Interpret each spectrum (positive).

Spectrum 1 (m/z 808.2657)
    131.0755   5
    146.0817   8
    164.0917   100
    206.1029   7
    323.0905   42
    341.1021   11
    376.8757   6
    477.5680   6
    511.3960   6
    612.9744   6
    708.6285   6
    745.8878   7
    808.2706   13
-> Tentative composition C35H47NNaO19+. This ion alone may not settle the call. Confidence 0.57. Eluted at 3.8 min.
Assigned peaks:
  m/z 808.2706 precursor
  m/z 341.1021 C19H17O6+
  m/z 206.1029 C8H16NO5+
  m/z 164.0917 C6H14NO4+
  m/z 146.0817 C6H12NO3+

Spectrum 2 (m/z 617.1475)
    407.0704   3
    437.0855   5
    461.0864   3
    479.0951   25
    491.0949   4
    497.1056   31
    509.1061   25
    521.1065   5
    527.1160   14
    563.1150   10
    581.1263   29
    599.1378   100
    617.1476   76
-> Likely Vicenin 2, O=c1cc(-c2ccc(O)cc2)oc2c(C3OC(CO)C(O)C(O)C3O)c(O)c(C3OC(CO)C(O)C(O)C3O)c(O)c12 (C27H30O15, [M+Na]+). Confidence 0.83. Eluted at 3.8 min.
Assigned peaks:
  m/z 617.1476 precursor
  m/z 599.1378 C27H28NaO14+
  m/z 437.0855 C21H18NaO9+
Candidates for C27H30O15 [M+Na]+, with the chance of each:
  0.83 Vicenin 2, O=c1cc(-c2ccc(O)cc2)oc2c(C3OC(CO)C(O)C(O)C3O)c(O)c(C3OC(CO)C(O)C(O)C3O)c(O)c12
  0.04 O=c1c(-c2ccc(O)cc2)coc2c(C3OC(CO)C(O)C(O)C3O)c(O)c(C3OC(CO)C(O)C(O)C3O)c(O)c12
  0.13 not listed

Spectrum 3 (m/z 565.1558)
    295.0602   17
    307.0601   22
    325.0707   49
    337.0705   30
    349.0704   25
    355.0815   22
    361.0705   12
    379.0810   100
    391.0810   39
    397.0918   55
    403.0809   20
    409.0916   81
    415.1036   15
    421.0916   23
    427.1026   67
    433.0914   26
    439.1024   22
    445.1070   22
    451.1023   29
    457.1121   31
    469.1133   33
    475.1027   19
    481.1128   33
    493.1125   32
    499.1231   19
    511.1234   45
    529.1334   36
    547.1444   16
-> Ion formula C26H29O14+; adduct and structure open. Likely class: Flavonoids. Confidence 1.00. Eluted at 3.9 min.
Assigned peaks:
  m/z 547.1444 C26H27O13+
  m/z 529.1334 C26H25O12+
  m/z 511.1234 C26H23O11+
  m/z 499.1231 C25H23O11+
  m/z 493.1125 C26H21O10+
  m/z 481.1128 C25H21O10+
  m/z 475.1027 C26H19O9+
  m/z 469.1133 C24H21O10+
  m/z 457.1121 C23H21O10+
  m/z 451.1023 C24H19O9+
  m/z 439.1024 C23H19O9+
  m/z 433.0914 C24H17O8+
  m/z 427.1026 C22H19O9+
  m/z 421.0916 C23H17O8+
  m/z 415.1036 C21H19O9+
  m/z 403.0809 C23H15O7+
  m/z 397.0918 C21H17O8+
  m/z 355.0815 C19H15O7+
  m/z 337.0705 C19H13O6+
  m/z 325.0707 C18H13O6+
  m/z 307.0601 C18H11O5+
  m/z 295.0602 C17H11O5+

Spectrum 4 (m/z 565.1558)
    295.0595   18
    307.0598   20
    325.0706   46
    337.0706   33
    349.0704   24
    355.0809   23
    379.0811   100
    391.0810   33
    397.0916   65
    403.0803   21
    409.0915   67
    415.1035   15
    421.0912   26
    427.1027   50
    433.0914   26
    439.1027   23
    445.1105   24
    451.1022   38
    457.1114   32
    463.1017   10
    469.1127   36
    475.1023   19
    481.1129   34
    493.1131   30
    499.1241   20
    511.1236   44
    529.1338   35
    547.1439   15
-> Ion formula C26H29O14+; adduct and structure open. Likely class: Flavonoids. Confidence 1.00. Eluted at 3.9 min.
Assigned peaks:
  m/z 547.1439 C26H27O13+
  m/z 529.1338 C26H25O12+
  m/z 511.1236 C26H23O11+
  m/z 499.1241 C25H23O11+
  m/z 493.1131 C26H21O10+
  m/z 481.1129 C25H21O10+
  m/z 475.1023 C26H19O9+
  m/z 469.1127 C24H21O10+
  m/z 463.1017 C25H19O9+
  m/z 457.1114 C23H21O10+
  m/z 451.1022 C24H19O9+
  m/z 439.1027 C23H19O9+
  m/z 433.0914 C24H17O8+
  m/z 427.1027 C22H19O9+
  m/z 421.0912 C23H17O8+
  m/z 415.1035 C21H19O9+
  m/z 403.0803 C23H15O7+
  m/z 397.0916 C21H17O8+
  m/z 355.0809 C19H15O7+
  m/z 337.0706 C19H13O6+
  m/z 325.0706 C18H13O6+
  m/z 307.0598 C18H11O5+
  m/z 295.0595 C17H11O5+

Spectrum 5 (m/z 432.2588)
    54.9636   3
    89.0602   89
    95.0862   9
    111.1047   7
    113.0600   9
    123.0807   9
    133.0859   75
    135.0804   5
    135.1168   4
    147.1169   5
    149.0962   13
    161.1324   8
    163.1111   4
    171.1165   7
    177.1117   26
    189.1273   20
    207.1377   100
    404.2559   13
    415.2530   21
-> Likely formula C21H34O8 ([M+NH4]+, ion C21H38NO8+). This scan alone may not settle the call. Confidence 0.74. Eluted at 3.9 min.
Assigned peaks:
  m/z 207.1377 C13H19O2+
  m/z 189.1273 C13H17O+
  m/z 177.1117 C8H17O4+
  m/z 171.1165 C13H15+
  m/z 163.1111 C11H15O+
  m/z 161.1324 C12H17+
  m/z 149.0962 C10H13O+
  m/z 147.1169 C11H15+
  m/z 135.1168 C10H15+
  m/z 135.0804 C9H11O+
  m/z 133.0859 C6H13O3+
  m/z 123.0807 C8H11O+
  m/z 113.0600 C6H9O2+
  m/z 95.0862 C7H11+
  m/z 89.0602 C4H9O2+

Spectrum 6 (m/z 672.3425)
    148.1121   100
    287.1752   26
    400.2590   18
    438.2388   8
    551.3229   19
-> Tentative composition C34H50N5O7S+. Likely class: Carboxylic acids and derivatives. Confidence 0.65. Eluted at 3.8 min.
Assigned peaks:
  m/z 551.3229 C31H43N4O5+
  m/z 287.1752 C17H23N2O2+
  m/z 148.1121 C10H14N+

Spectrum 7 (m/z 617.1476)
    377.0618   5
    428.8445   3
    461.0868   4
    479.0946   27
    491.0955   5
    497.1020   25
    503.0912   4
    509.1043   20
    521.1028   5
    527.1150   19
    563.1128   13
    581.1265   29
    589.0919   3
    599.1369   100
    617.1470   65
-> Likely Vicenin 2, O=c1cc(-c2ccc(O)cc2)oc2c(C3OC(CO)C(O)C(O)C3O)c(O)c(C3OC(CO)C(O)C(O)C3O)c(O)c12 (C27H30O15, [M+Na]+). Likely class: Flavonoids. Confidence 0.83. Eluted at 3.8 min.
Assigned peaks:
  m/z 617.1470 precursor
  m/z 599.1369 C27H28NaO14+
  m/z 527.1150 C24H24NaO12+
  m/z 509.1043 C24H22NaO11+
  m/z 479.0946 C23H20NaO10+
  m/z 377.0618 C19H14NaO7+
Candidates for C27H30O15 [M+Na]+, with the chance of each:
  0.83 Vicenin 2, O=c1cc(-c2ccc(O)cc2)oc2c(C3OC(CO)C(O)C(O)C3O)c(O)c(C3OC(CO)C(O)C(O)C3O)c(O)c12
  0.04 O=c1c(-c2ccc(O)cc2)coc2c(C3OC(CO)C(O)C(O)C3O)c(O)c(C3OC(CO)C(O)C(O)C3O)c(O)c12
  0.13 not listed

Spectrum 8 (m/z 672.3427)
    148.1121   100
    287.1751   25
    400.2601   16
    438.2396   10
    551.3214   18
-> Tentative composition C34H50N5O7S+. Likely class: Carboxylic acids and derivatives. Confidence 0.65. Eluted at 3.9 min.
Assigned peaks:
  m/z 551.3214 C31H43N4O5+
  m/z 287.1751 C17H23N2O2+
  m/z 148.1121 C10H14N+

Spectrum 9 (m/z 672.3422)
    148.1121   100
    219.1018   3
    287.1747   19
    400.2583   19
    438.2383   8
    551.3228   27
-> Tentative composition C34H50N5O7S+. Likely class: Carboxylic acids and derivatives. Confidence 0.65. Eluted at 4.0 min.
Assigned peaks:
  m/z 551.3228 C31H43N4O5+
  m/z 287.1747 C17H23N2O2+
  m/z 148.1121 C10H14N+

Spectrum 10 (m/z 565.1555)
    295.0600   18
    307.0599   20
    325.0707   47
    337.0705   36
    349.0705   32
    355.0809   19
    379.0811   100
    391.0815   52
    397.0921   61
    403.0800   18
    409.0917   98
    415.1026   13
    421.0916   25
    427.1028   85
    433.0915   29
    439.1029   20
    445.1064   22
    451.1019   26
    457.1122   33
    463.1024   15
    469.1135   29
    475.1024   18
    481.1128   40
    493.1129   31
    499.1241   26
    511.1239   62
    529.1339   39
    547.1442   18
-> Ion formula C26H29O14+; adduct and structure open. Likely class: Flavonoids. Confidence 1.00. Eluted at 3.9 min.
Assigned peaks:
  m/z 547.1442 C26H27O13+
  m/z 529.1339 C26H25O12+
  m/z 511.1239 C26H23O11+
  m/z 499.1241 C25H23O11+
  m/z 493.1129 C26H21O10+
  m/z 481.1128 C25H21O10+
  m/z 475.1024 C26H19O9+
  m/z 469.1135 C24H21O10+
  m/z 463.1024 C25H19O9+
  m/z 457.1122 C23H21O10+
  m/z 451.1019 C24H19O9+
  m/z 439.1029 C23H19O9+
  m/z 433.0915 C24H17O8+
  m/z 427.1028 C22H19O9+
  m/z 421.0916 C23H17O8+
  m/z 415.1026 C21H19O9+
  m/z 403.0800 C23H15O7+
  m/z 397.0921 C21H17O8+
  m/z 355.0809 C19H15O7+
  m/z 337.0705 C19H13O6+
  m/z 325.0707 C18H13O6+
  m/z 307.0599 C18H11O5+
  m/z 295.0600 C17H11O5+

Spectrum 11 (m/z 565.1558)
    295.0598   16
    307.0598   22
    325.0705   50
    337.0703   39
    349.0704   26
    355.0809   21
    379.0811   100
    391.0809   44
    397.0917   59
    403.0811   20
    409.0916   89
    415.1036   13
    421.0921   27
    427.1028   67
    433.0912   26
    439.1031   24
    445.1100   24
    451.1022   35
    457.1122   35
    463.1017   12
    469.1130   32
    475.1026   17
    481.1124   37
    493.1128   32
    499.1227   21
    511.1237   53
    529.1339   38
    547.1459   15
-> Ion formula C26H29O14+; adduct and structure open. Likely class: Flavonoids. Confidence 1.00. Eluted at 3.9 min.
Assigned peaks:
  m/z 547.1459 C26H27O13+
  m/z 529.1339 C26H25O12+
  m/z 511.1237 C26H23O11+
  m/z 499.1227 C25H23O11+
  m/z 493.1128 C26H21O10+
  m/z 481.1124 C25H21O10+
  m/z 475.1026 C26H19O9+
  m/z 469.1130 C24H21O10+
  m/z 463.1017 C25H19O9+
  m/z 457.1122 C23H21O10+
  m/z 451.1022 C24H19O9+
  m/z 439.1031 C23H19O9+
  m/z 433.0912 C24H17O8+
  m/z 427.1028 C22H19O9+
  m/z 421.0921 C23H17O8+
  m/z 415.1036 C21H19O9+
  m/z 403.0811 C23H15O7+
  m/z 397.0917 C21H17O8+
  m/z 355.0809 C19H15O7+
  m/z 337.0703 C19H13O6+
  m/z 325.0705 C18H13O6+
  m/z 307.0598 C18H11O5+
  m/z 295.0598 C17H11O5+

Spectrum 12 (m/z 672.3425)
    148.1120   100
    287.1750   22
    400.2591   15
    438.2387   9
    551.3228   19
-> Tentative composition C34H50N5O7S+. Likely class: Carboxylic acids and derivatives. Confidence 0.65. Eluted at 3.8 min.
Assigned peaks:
  m/z 551.3228 C31H43N4O5+
  m/z 287.1750 C17H23N2O2+
  m/z 148.1120 C10H14N+

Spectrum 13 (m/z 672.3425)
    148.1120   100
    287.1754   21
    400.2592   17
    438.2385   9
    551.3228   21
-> Tentative composition C34H50N5O7S+. Likely class: Carboxylic acids and derivatives. Confidence 0.65. Eluted at 3.9 min.
Assigned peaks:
  m/z 551.3228 C31H43N4O5+
  m/z 287.1754 C17H23N2O2+
  m/z 148.1120 C10H14N+

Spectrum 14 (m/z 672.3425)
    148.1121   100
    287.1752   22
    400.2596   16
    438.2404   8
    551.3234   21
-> Tentative composition C34H50N5O7S+. Confidence 0.65. Eluted at 3.8 min.
Assigned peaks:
  m/z 551.3234 C31H43N4O5+
  m/z 287.1752 C17H23N2O2+
  m/z 148.1121 C10H14N+

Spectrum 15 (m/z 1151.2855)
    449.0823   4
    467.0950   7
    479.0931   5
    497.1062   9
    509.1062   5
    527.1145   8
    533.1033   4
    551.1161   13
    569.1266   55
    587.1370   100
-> Ion formula C52H56NaO28+; adduct and structure open. Some main peaks are unassigned, so the spectrum may be mixed. Eluted at 3.9 min.

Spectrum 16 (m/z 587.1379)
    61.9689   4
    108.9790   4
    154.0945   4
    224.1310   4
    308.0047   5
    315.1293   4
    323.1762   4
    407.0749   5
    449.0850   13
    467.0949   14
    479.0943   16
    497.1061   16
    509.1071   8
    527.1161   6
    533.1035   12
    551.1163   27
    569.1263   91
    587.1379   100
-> [M+Na]+ of C26H28O14; best candidate, uncertain: Schaftoside, O=c1cc(-c2ccc(O)cc2)oc2c(C3OCC(O)C(O)C3O)c(O)c(C3OC(CO)C(O)C(O)C3O)c(O)c12. Likely class: Flavonoids. Confidence 0.61. Eluted at 3.8 min.
Assigned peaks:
  m/z 587.1379 precursor
  m/z 569.1263 C26H26NaO13+
  m/z 527.1161 C24H24NaO12+
  m/z 479.0943 C23H20NaO10+
  m/z 467.0949 C22H20NaO10+
  m/z 407.0749 C20H16NaO8+
Candidates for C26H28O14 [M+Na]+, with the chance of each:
  0.61 Schaftoside, O=c1cc(-c2ccc(O)cc2)oc2c(C3OCC(O)C(O)C3O)c(O)c(C3OC(CO)C(O)C(O)C3O)c(O)c12
  0.11 Isoschaftoside, O=c1cc(-c2ccc(O)cc2)oc2c(C3OC(CO)C(O)C(O)C3O)c(O)c(C3OCC(O)C(O)C3O)c(O)c12
  0.03 COc1ccc(-c2cc(=O)c3c(O)c(C4OCC(O)C(O)C4O)c(O)c(C4OCC(O)C(O)C4O)c3o2)cc1O
  0.25 not listed

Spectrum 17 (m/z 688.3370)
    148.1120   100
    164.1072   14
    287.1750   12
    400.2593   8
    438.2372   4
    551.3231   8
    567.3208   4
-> Fragments with one fitting formula: 164.1072 C10H14NO+, 148.1120 C10H14N+. Eluted at 4.0 min.

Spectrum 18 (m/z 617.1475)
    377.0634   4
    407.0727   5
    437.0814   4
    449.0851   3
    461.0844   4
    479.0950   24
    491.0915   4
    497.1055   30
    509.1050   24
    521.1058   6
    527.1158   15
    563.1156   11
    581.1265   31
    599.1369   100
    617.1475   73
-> Likely Vicenin 2, O=c1cc(-c2ccc(O)cc2)oc2c(C3OC(CO)C(O)C(O)C3O)c(O)c(C3OC(CO)C(O)C(O)C3O)c(O)c12 (C27H30O15, [M+Na]+). Likely class: Flavonoids. Confidence 0.83. Eluted at 3.8 min.
Assigned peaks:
  m/z 617.1475 precursor
  m/z 599.1369 C27H28NaO14+
  m/z 509.1050 C24H22NaO11+
  m/z 407.0727 C20H16NaO8+
Candidates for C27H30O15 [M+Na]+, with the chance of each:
  0.83 Vicenin 2, O=c1cc(-c2ccc(O)cc2)oc2c(C3OC(CO)C(O)C(O)C3O)c(O)c(C3OC(CO)C(O)C(O)C3O)c(O)c12
  0.04 O=c1c(-c2ccc(O)cc2)coc2c(C3OC(CO)C(O)C(O)C3O)c(O)c(C3OC(CO)C(O)C(O)C3O)c(O)c12
  0.13 not listed

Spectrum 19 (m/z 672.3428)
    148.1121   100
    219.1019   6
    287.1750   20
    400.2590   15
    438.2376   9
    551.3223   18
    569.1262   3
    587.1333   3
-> Tentative composition C34H50N5O7S+. Likely class: Carboxylic acids and derivatives. Confidence 0.65. Eluted at 3.9 min.
Assigned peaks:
  m/z 551.3223 C31H43N4O5+
  m/z 287.1750 C17H23N2O2+
  m/z 219.1019 C13H15O3+
  m/z 148.1121 C10H14N+

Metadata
Species: Aglaonema commutatum
Acquired on: Orbitrap Fusion
Setting: botanical garden, adult live plants
Material: leaf
Title: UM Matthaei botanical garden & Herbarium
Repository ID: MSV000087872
